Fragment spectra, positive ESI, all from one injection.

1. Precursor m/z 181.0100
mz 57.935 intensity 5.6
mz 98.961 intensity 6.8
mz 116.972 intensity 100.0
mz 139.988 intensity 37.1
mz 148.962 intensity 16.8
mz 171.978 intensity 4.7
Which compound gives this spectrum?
Reads as inorganic or metal-containing ion. (p = 0.80). RT = 9.1 min

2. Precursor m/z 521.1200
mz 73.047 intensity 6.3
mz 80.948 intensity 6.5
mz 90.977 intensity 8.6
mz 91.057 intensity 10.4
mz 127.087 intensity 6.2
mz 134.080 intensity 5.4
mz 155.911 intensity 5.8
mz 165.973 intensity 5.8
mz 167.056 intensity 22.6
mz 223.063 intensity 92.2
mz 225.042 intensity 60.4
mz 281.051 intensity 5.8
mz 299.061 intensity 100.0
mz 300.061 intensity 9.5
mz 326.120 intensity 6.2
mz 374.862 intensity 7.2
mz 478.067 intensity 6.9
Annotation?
Reads as siloxane background ion. (p = 0.95). RT = 9.1 min

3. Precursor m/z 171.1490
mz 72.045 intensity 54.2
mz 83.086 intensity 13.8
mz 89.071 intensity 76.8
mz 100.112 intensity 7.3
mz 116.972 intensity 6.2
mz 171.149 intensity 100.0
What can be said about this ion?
Main product ions: 100.112 C6H14N+, 89.071 C3H9N2O+, 83.086 C6H11+, 72.045 C3H6NO+. Tentatively 3-Cyclohexyl-1,1-dimethylurea, CN(C)C(=O)NC1CCCCC1 (C9H18N2O, [M+H]+). (p = 0.58). RT = 9.1 min.
Candidates for C9H18N2O [M+H]+, with the chance of each: 3-Cyclohexyl-1,1-dimethylurea, CN(C)C(=O)NC1CCCCC1: 0.58; something else: 0.42

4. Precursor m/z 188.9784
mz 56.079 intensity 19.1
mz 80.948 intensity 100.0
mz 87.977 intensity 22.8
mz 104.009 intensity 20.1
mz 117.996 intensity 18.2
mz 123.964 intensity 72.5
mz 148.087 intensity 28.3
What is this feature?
Reads as inorganic or metal-containing ion. A better scan would help confirm this. (p = 0.78). RT = 9.1 min

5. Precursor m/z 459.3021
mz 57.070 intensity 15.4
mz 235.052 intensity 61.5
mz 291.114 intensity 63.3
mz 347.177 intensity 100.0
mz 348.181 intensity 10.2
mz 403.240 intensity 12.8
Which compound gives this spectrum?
Neutral losses: C4H8 to 403.240. Main product ions: 347.177 C20H28O3P+, 291.114 C16H20O3P+, 235.052 C12H12O3P+, 57.070 C4H9+. Ion C28H44O3P+, likely [M+H]+ of C28H43O3P; structure open. Likely class: Benzene and substituted derivatives. (p = 0.90). RT = 9.1 min.
Candidates for C28H43O3P [M+H]+, with the chance of each: bis(2,4-ditert-butylphenyl) hydrogen phosphite, CC(C)(C)c1ccc(OP(O)Oc2ccc(C(C)(C)C)cc2C(C)(C)C)c(C(C)(C)C)c1: 0.49; bis(3,5-ditert-butylphenyl) hydrogen phosphite, CC(C)(C)c1cc(OP(O)Oc2cc(C(C)(C)C)cc(C(C)(C)C)c2)cc(C(C)(C)C)c1: 0.03; bis(3,4-ditert-butylphenyl) hydrogen phosphite, CC(C)(C)c1ccc(OP(O)Oc2ccc(C(C)(C)C)c(C(C)(C)C)c2)cc1C(C)(C)C: 0.03; something else: 0.45

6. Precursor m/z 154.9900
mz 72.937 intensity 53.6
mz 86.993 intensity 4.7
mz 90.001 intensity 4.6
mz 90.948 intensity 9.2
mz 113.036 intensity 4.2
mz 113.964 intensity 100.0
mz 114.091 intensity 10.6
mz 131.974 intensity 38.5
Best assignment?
Reads as inorganic or metal-containing ion. (p = 0.80). RT = 9.2 min

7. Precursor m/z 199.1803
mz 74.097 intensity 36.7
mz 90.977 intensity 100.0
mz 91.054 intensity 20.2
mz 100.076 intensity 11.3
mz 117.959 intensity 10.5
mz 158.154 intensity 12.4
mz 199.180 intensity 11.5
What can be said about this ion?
Main product ions: 158.154 C9H20NO+, 91.054 C7H7+, 74.097 C4H12N+. Ion formula probably C11H23N2O+. Much of the strong signal is not assigned to this ion. RT = 9.2 min

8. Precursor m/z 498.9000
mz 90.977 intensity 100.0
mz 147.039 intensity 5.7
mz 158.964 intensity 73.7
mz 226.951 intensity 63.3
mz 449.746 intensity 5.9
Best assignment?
Probably not a sample metabolite as such: salt cluster ion, C7H3O10F6Na6+. (p = 0.96). RT = 9.2 min

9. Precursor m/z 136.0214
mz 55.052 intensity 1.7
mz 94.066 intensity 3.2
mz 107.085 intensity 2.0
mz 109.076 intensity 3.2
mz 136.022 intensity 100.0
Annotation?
Ion formula probably C7H6NS+. RT = 9.3 min

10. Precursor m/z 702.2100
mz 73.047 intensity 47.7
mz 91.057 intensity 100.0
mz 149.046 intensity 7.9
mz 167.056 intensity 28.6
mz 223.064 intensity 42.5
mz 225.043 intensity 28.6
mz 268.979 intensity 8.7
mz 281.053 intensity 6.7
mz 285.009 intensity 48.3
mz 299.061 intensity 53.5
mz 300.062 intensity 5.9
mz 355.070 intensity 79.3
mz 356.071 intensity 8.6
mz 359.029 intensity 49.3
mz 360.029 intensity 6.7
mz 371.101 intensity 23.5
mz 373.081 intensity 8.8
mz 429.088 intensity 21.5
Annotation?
Reads as siloxane background ion. (p = 0.95). RT = 9.3 min

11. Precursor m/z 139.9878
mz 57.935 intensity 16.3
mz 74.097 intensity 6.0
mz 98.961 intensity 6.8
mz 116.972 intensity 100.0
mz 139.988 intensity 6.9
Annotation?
Reads as inorganic or metal-containing ion. (p = 0.80). RT = 9.3 min

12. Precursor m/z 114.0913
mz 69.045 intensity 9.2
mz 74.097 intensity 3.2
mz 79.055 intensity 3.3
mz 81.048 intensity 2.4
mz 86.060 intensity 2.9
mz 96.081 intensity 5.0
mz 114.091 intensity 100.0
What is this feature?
Neutral losses: H2O to 96.081, C2H4 to 86.060, H2O + NH3 to 79.055. The ion is C6H12NO+. (p = 1.00). RT = 9.4 min

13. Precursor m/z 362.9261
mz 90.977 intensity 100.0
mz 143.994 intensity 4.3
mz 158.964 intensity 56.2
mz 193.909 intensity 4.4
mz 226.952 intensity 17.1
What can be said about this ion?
Probably not a sample metabolite as such: salt cluster ion, C5H5O10Na6+. (p = 0.94). RT = 9.5 min

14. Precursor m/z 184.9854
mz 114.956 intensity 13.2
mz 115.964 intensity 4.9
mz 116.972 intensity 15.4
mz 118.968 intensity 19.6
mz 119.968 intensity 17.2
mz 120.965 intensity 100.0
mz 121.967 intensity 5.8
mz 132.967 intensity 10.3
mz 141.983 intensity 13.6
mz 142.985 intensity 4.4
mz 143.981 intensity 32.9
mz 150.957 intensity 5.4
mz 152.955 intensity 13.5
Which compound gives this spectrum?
Reads as inorganic or metal-containing ion. (p = 0.80). RT = 9.5 min

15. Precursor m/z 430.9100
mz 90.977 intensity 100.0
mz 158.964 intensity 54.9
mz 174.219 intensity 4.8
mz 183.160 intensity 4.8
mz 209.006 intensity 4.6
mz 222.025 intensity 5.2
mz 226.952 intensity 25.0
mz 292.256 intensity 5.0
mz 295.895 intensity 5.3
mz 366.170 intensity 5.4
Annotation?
Reads as inorganic or metal-containing ion. (p = 0.80). RT = 9.5 min

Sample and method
Organism or sample type: Rattus norvegicus
Mass spectrometer: Q Exactive
Study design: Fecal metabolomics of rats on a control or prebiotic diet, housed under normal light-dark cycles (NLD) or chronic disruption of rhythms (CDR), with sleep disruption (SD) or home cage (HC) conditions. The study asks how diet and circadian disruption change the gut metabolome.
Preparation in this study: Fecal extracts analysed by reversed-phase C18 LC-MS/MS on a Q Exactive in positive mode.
Material: feces
Treatment: prebiotic diet
Setting: chronic disruption of rhythms
Title: ONR Primary - Rat - fecal
Keywords: ONR, Stool, metabolomics, sleep, GNPS
Repository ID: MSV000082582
